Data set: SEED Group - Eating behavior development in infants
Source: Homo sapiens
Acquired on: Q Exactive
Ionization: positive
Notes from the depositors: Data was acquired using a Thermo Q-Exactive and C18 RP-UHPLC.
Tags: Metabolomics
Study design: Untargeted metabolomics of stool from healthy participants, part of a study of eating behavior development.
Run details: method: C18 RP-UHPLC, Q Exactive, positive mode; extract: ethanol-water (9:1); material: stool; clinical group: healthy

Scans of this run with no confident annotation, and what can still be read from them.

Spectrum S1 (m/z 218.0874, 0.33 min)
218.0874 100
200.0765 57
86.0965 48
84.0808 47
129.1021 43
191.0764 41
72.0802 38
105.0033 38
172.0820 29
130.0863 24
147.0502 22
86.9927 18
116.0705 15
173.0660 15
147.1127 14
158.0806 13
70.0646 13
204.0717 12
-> Losses from the precursor: H2O to 200.0765, HCN to 191.0764, CH3NO to 173.0660, CH2O2 to 172.0820. By mass alone: 147.1127 C6H15N2O2+.

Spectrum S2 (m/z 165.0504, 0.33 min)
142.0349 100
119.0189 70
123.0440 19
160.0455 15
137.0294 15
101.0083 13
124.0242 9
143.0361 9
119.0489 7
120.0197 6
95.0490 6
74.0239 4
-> Reads as magnesium adduct ion (MgC6H9N2O2+). Confidence 0.69.

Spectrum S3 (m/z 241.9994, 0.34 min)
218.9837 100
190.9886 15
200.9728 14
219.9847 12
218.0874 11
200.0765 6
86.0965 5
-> Likely inorganic or metal-containing ion. This scan alone may not settle the call. Confidence 0.78.

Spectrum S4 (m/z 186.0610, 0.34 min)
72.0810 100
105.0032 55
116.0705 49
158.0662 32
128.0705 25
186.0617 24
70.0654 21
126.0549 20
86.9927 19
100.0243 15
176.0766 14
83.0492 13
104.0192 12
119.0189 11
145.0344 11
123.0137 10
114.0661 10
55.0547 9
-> Losses from the precursor: CO to 158.0662. By mass alone: 116.0705 C5H10NO2+.

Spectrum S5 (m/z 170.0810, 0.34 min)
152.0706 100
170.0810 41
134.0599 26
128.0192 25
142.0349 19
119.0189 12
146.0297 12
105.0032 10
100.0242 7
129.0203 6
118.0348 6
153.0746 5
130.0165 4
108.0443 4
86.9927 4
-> Ion C8H12NO3+, likely [M+H]+ of C8H11NO3; structure open. This scan alone may not settle the call. Confidence 0.90.
Peak formulas, by exact mass: 170.0810: C8H12NO3+ precursor; 152.0706: C8H10NO2+ loss of H2O; 134.0599: C8H8NO+ loss of 2 H2O; 108.0443: C6H6NO+ loss of C2H6O2

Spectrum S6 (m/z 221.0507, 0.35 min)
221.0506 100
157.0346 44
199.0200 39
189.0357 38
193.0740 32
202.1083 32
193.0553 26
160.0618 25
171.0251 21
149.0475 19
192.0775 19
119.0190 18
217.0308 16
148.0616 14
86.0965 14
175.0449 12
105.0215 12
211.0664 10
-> Losses from the precursor: CO to 193.0553, CH2O2 to 175.0449, CH2O2 + H2O to 157.0346.

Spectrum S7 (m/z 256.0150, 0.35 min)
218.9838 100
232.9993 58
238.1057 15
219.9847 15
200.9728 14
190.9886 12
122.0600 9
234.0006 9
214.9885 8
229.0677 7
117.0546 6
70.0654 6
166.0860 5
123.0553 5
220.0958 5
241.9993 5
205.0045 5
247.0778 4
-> Unassigned.

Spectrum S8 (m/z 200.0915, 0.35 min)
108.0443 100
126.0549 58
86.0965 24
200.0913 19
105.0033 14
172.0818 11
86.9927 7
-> Ion C9H14NO4+, likely [M+H]+ of C9H13NO4; structure open. Confidence 0.83.
Peak formulas, by exact mass: 200.0913: C9H14NO4+ precursor; 126.0549: C6H8NO2+ loss of C3H6O2; 108.0443: C6H6NO+ loss of C3H8O3; 86.0965: C5H12N+

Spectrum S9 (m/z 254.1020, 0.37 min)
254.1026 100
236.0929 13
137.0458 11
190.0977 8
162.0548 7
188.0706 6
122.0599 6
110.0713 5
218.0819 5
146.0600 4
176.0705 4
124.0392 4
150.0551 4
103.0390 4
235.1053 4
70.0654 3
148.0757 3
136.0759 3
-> Ion C12H16NO5+, likely [M+H]+ of C12H15NO5; structure open. Confidence 0.72.
Candidates for C12H15NO5 [M+H]+, with the chance of each: O=Cc1ccc2n1CC1(CC(O)C(CO)O1)OC2 (0.07); C=CC1=CC(C2CC(O)C(CO)O2)C(=O)NC1=O (0.03); something else (0.90)
Peak formulas, by exact mass: 254.1026: C12H16NO5+ precursor; 236.0929: C12H14NO4+ loss of H2O; 218.0819: C12H12NO3+ loss of 2 H2O; 188.0706: C11H10NO2+ loss of CH6O3; 176.0705: C10H10NO2+ loss of C2H6O3; 162.0548: C9H8NO2+ loss of C3H8O3; 150.0551: C8H8NO2+; 148.0757: C9H10NO+; 146.0600: C9H8NO+; 136.0759: C8H10NO+; 124.0392: C6H6NO2+; 122.0599: C7H8NO+; 103.0390: C4H7O3+; 70.0654: C4H8N+

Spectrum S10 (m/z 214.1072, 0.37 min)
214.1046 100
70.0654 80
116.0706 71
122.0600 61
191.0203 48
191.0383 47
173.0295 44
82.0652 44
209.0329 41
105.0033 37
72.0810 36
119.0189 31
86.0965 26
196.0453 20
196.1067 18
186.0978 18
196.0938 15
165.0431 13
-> Losses from the precursor: C5H8O4 to 82.0652. Tentative formulas, best first: C10H16NO4+ 0.65. Top candidate: [M+H]+ of C10H15NO4. Assuming C10H16NO4+: main product ions: 122.0600 C7H8NO+, 116.0706 C5H10NO2+, 86.0965 C5H12N+, 82.0652 C5H8N+, 72.0810 C4H10N+, 70.0654 C4H8N+.

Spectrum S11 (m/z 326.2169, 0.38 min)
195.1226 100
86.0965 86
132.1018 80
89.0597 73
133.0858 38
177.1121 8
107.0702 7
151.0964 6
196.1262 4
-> Ion formula probably C14H32NO7+. Another ion of the same compound would help confirm this. Confidence 0.72.
Peak formulas, by exact mass: 195.1226: C8H19O5+; 177.1121: C8H17O4+; 151.0964: C6H15O4+; 132.1018: C6H14NO2+; 107.0702: C4H11O3+; 89.0597: C4H9O2+; 86.0965: C5H12N+

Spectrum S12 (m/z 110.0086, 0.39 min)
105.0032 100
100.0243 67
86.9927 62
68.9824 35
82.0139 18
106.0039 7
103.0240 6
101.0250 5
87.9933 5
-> Reads as magnesium adduct ion (MgC3H4NO2+). Confidence 0.96.

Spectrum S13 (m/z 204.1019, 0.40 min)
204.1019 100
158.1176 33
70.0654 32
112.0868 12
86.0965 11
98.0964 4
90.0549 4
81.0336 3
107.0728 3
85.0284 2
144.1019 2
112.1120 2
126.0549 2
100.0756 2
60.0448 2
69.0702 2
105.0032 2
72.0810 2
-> Ion formula probably C12H14NO2+.

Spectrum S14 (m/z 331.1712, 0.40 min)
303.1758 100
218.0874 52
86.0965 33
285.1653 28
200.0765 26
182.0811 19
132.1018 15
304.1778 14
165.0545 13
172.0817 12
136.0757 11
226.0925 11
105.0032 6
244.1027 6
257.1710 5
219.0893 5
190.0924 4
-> Losses from the precursor: CO to 303.1758, CH2O2 to 285.1653. By mass alone: 86.0965 C5H12N+. Commonly read as 86.0965 (leucine or isoleucine immonium), though other structures fit.

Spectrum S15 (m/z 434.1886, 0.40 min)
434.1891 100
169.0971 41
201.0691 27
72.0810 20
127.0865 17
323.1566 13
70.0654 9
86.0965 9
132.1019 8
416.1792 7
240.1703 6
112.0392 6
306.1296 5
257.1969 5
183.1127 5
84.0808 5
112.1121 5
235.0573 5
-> Ion C17H32N5O4S2+, likely [M+H]+ of C17H31N5O4S2; structure open. Confidence 0.87.
Peak formulas, by exact mass: 434.1891: C17H32N5O4S2+ precursor; 416.1792: C17H30N5O3S2+ loss of H2O; 323.1566: C12H27N4O2S2+; 306.1296: C12H24N3O2S2+; 257.1969: C12H25N4O2+; 240.1703: C12H22N3O2+; 183.1127: C9H15N2O2+; 169.0971: C8H13N2O2+; 132.1019: C6H14NO2+; 127.0865: C6H11N2O+; 112.1121: C7H14N+; 112.0392: C5H6NO2+; 86.0965: C5H12N+; 84.0808: C5H10N+; 72.0810: C4H10N+; 70.0654: C4H8N+
